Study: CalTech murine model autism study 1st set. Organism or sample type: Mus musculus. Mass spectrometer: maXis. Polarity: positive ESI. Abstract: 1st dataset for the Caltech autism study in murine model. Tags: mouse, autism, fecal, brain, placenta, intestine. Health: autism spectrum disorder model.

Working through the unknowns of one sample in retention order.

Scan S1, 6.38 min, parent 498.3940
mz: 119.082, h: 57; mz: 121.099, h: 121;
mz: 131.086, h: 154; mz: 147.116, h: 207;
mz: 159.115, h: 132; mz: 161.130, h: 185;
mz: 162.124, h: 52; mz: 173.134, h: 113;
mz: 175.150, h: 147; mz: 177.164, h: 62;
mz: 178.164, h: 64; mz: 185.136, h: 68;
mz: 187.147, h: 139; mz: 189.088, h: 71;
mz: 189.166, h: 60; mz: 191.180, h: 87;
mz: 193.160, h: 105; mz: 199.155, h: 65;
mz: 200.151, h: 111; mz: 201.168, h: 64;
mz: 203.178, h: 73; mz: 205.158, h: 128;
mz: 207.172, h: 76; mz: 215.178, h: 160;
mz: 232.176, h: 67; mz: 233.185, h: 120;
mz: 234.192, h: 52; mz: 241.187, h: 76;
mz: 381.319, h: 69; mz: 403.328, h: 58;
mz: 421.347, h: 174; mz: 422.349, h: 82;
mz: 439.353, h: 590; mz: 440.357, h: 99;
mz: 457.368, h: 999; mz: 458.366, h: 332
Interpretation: Best ion formula, uncertain: C32H52NO3+. This ion alone may not settle the call.

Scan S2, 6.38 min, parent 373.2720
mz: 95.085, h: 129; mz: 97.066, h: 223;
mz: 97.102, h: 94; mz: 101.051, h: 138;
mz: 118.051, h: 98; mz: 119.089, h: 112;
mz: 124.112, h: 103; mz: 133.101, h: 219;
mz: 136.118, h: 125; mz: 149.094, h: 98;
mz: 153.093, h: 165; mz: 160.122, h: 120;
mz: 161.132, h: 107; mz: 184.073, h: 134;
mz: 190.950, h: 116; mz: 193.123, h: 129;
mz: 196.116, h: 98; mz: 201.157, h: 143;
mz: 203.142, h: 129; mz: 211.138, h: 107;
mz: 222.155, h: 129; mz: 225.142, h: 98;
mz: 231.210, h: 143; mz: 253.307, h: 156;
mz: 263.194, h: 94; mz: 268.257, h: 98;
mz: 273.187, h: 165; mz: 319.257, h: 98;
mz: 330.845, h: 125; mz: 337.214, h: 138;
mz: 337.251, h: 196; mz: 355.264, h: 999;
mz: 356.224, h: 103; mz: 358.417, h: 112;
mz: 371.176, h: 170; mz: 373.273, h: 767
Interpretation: Best ion formula, uncertain: C24H37O3+.

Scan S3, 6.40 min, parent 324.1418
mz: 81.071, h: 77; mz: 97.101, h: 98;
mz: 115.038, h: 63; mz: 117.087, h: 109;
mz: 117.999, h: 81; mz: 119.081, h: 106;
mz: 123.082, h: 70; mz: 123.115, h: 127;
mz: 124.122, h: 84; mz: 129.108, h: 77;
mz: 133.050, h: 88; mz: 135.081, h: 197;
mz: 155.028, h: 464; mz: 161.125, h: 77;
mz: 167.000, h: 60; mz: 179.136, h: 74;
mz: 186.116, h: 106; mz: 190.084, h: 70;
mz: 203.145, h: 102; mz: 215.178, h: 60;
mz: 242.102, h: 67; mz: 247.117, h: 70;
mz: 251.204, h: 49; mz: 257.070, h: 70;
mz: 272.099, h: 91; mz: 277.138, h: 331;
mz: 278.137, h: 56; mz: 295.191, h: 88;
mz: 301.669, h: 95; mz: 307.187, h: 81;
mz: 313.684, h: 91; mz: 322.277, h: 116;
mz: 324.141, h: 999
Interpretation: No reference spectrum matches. No formula scored well. Precursor loses CH2O2 to 278.137. Small ions: 119.081 C4H11N2O2+, 115.038 C5H7O3+, 97.101 C7H13+.

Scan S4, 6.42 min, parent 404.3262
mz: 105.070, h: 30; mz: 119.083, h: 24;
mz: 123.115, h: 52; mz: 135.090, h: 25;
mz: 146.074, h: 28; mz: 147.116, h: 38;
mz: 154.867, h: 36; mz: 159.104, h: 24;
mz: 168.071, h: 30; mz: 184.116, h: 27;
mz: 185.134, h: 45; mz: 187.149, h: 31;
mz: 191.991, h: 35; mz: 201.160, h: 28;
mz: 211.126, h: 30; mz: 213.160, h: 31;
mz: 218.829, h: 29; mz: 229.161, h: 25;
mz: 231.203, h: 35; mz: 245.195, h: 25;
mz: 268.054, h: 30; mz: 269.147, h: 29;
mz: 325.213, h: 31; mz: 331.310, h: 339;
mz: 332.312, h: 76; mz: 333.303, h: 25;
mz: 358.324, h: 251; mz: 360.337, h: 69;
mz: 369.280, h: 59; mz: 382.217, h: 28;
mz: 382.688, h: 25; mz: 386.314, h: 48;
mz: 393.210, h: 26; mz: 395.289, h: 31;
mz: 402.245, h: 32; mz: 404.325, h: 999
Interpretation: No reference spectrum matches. No formula scored well. Precursor loses H2O to 386.314, CO2 to 360.337. Small ions: 105.070 C8H9+.

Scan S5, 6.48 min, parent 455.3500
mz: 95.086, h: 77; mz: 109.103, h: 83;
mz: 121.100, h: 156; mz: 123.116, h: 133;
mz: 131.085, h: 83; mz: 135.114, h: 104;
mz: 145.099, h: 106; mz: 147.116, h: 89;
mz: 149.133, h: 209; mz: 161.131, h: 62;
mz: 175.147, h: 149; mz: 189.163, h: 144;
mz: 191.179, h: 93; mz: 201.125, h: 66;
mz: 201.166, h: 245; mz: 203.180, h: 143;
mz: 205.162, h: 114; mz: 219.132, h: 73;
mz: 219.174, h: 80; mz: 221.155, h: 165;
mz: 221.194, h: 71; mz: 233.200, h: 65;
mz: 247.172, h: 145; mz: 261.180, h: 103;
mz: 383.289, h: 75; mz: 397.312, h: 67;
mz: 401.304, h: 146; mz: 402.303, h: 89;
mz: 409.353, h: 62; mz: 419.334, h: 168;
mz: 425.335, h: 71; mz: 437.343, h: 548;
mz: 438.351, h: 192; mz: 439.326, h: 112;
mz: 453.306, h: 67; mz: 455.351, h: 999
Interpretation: Composition C30H47O3+; not identified further.

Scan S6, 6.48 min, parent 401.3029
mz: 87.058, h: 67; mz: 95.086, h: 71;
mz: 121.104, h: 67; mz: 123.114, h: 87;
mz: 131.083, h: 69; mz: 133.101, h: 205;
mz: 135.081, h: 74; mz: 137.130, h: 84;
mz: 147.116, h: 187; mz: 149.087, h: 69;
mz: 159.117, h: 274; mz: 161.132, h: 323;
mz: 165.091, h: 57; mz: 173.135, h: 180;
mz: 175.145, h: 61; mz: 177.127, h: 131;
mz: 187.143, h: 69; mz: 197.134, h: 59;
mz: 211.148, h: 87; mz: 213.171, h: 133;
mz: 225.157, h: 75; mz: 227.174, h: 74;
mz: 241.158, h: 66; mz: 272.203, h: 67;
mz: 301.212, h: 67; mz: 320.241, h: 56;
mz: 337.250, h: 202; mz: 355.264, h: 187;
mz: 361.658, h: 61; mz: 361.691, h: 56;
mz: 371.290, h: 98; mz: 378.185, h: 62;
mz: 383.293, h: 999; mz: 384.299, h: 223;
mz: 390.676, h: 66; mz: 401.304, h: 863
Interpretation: Best ion formula, uncertain: C26H41O3+.
Peaks:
  m/z 401.304 precursor
  m/z 383.293 C26H39O2+
  m/z 355.264 C24H35O2+
  m/z 241.158 C17H21O+
  m/z 211.148 C16H19+
  m/z 177.127 C12H17O+
  m/z 165.091 C10H13O2+
  m/z 161.132 C12H17+
  m/z 159.117 C12H15+
  m/z 147.116 C11H15+
  m/z 135.081 C9H11O+
  m/z 133.101 C10H13+
Candidates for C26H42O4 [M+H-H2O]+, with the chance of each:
  CC=C1C(O)C2C(CCC3(C)C(C(C)CCC(=O)O)CCC23)C2(C)CCC(O)CC12 14%
  not listed 86%

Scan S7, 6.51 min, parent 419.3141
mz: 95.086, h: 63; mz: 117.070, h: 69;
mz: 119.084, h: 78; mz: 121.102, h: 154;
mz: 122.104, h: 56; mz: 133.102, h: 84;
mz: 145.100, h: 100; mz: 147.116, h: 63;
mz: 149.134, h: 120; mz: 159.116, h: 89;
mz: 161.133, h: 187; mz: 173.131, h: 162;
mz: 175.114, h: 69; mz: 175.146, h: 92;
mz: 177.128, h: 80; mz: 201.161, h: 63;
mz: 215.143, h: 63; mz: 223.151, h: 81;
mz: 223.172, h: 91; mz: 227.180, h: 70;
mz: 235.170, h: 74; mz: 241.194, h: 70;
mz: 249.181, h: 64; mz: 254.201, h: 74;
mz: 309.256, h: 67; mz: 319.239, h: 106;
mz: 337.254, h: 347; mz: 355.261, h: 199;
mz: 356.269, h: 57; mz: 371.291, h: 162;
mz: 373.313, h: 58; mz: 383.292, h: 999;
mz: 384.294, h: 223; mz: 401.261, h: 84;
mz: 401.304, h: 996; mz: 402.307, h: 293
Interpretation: C26H43O4+; most likely C26H42O4 as [M+H]+. No structure assigned. Likely class: Steroids and steroid derivatives.
Peaks:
  m/z 401.304 C26H41O3+
  m/z 383.292 C26H39O2+
  m/z 355.261 C24H35O2+
  m/z 337.254 C24H33O+
  m/z 309.256 C23H33+
  m/z 241.194 C18H25+
  m/z 215.143 C15H19O+
  m/z 173.131 C13H17+
  m/z 161.133 C12H17+
  m/z 159.116 C12H15+
  m/z 147.116 C11H15+
  m/z 121.102 C9H13+
  m/z 117.070 C9H9+
  m/z 95.086 C7H11+

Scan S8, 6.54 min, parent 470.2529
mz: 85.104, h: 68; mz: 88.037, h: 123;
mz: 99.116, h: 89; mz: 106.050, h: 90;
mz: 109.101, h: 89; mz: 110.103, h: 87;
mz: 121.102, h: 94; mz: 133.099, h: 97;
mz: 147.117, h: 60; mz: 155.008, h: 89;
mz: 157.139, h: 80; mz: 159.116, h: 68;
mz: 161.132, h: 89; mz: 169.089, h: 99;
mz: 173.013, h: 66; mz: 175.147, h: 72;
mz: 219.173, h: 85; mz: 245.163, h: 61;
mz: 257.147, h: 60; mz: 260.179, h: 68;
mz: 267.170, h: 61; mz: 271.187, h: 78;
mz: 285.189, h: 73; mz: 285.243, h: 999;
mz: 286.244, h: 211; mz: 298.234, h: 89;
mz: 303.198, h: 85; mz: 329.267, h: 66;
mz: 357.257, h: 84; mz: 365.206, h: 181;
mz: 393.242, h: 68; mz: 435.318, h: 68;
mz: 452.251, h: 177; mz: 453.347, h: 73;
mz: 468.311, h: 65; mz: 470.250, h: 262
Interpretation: Best ion formula, uncertain: C20H41NO9P+.
Peaks:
  m/z 470.250 precursor
  m/z 365.206 C17H34O6P+
  m/z 329.267 C19H37O4+
  m/z 285.243 C17H33O3+
  m/z 267.170 C12H28O4P+
  m/z 219.173 C15H23O+
  m/z 175.147 C13H19+
  m/z 161.132 C12H17+
  m/z 159.116 C12H15+
  m/z 147.117 C11H15+
  m/z 121.102 C9H13+
  m/z 109.101 C8H13+
  m/z 106.050 C3H8NO3+
  m/z 99.116 C7H15+
